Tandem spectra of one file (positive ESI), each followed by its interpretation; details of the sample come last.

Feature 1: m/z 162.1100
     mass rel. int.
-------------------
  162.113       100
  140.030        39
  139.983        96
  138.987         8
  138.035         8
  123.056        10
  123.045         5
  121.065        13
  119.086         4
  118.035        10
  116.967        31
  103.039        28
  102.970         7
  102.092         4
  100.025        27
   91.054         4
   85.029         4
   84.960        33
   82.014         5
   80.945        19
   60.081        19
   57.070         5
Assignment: Unassigned. Retention 2.9 min.

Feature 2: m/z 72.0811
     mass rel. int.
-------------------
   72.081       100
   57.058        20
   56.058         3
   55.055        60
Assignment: Tentative composition C4H10N+. Estimated probability 0.87. Retention 2.9 min.
Peaks:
55.055 = C4H7+ (NH3 lost)
72.081 = C4H10N+ precursor

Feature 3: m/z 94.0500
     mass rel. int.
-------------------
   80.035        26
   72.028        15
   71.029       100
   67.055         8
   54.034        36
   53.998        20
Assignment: Tentative composition C2H8NO3+. Another ion of the same compound would help confirm this. Some main peaks are unassigned, so the spectrum may be mixed. Retention 3.0 min.

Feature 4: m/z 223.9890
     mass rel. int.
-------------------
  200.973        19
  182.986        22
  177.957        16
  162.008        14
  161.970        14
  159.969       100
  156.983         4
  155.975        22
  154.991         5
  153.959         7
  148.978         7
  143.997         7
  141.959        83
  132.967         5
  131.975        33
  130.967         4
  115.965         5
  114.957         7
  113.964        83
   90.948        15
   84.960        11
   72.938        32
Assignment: Likely inorganic or metal-containing ion. Estimated probability 0.80. Retention 3.2 min.

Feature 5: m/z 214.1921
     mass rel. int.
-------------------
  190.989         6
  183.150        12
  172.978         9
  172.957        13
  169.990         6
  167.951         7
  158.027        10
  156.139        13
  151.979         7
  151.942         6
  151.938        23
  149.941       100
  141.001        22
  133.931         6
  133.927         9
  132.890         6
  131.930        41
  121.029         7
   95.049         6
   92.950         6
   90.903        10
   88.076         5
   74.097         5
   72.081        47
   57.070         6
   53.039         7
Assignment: Neutral losses: CH5N to 183.150. By mass alone: 156.139 C9H18NO+, 74.097 C4H12N+, 72.081 C4H10N+, 57.070 C4H9+, 53.039 C4H5+. Retention 2.8 min.

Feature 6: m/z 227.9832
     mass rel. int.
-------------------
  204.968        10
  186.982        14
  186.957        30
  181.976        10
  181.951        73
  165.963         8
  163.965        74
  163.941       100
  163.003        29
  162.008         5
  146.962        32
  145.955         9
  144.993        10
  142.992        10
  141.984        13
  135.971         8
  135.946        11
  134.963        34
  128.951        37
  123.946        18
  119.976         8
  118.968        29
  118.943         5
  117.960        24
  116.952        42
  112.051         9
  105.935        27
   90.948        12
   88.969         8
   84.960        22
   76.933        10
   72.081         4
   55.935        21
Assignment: Likely inorganic or metal-containing ion. Estimated probability 0.80. Retention 3.2 min.

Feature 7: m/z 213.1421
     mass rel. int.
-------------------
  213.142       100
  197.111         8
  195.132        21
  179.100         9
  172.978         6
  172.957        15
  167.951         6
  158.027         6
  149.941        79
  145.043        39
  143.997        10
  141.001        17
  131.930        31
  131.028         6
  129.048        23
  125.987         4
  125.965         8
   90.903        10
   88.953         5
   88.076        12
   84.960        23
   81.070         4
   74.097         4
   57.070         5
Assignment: Neutral losses: H2O to 195.132. By mass alone: 74.097 C4H12N+, 57.070 C4H9+. Retention 3.0 min.

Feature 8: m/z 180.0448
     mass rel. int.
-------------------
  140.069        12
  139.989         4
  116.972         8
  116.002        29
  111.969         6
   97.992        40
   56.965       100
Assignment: Likely calcium adduct ion: CaC6H10N3O+. Estimated probability 0.52. Retention 2.9 min.

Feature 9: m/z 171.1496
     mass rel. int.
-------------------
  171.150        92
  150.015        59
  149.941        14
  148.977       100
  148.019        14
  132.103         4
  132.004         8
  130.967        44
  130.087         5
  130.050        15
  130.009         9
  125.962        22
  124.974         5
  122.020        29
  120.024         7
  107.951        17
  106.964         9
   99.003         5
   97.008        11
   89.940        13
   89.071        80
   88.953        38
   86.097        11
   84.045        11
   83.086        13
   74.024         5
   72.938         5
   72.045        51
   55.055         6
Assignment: The ion is C9H19N2O+. Some main peaks are unassigned, so the spectrum may be mixed. Retention 3.1 min.

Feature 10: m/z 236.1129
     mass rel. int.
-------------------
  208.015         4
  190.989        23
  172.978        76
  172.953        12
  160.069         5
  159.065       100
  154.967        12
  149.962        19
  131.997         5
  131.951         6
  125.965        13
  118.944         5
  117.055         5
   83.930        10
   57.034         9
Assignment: Tentatively triacetin, CC(=O)OCC(COC(C)=O)OC(C)=O (C9H14O6, [M+NH4]+). Some main peaks are unassigned, so the spectrum may be mixed. Retention 3.0 min.

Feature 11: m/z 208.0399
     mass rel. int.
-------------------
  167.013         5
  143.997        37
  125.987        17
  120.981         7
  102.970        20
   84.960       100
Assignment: Likely calcium adduct ion: CaC7H10N3O2+. Estimated probability 0.80. Retention 3.1 min.

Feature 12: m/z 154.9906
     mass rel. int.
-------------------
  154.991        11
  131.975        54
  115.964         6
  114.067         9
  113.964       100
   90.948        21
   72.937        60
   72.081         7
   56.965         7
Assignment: Likely inorganic or metal-containing ion. Estimated probability 0.80. Retention 3.0 min.

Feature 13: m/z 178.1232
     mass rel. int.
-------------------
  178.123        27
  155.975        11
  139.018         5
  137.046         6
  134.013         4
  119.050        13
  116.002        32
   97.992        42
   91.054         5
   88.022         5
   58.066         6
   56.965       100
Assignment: Neutral losses: C3H9N to 119.050. By mass alone: 58.066 C3H8N+. Retention 2.9 min.

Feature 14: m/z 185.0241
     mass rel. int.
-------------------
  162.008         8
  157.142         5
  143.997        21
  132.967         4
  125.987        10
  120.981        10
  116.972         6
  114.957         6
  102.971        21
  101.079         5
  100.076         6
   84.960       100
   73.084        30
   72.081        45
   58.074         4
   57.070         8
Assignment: Likely inorganic or metal-containing ion. This scan alone may not settle the call. Estimated probability 0.78. Retention 2.9 min.

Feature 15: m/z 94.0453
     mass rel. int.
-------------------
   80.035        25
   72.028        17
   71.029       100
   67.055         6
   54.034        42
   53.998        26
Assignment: Unknown. Retention 3.2 min.

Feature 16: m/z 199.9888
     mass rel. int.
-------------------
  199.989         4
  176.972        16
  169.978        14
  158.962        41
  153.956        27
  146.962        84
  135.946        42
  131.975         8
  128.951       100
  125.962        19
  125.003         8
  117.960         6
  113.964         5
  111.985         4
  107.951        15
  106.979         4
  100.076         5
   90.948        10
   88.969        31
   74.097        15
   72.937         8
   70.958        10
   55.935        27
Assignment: Likely inorganic or metal-containing ion. Estimated probability 0.80. Retention 3.1 min.

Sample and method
Species: Mus musculus
Instrument: Q Exactive
Study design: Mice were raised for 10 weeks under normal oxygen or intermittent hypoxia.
Material: aorta
Data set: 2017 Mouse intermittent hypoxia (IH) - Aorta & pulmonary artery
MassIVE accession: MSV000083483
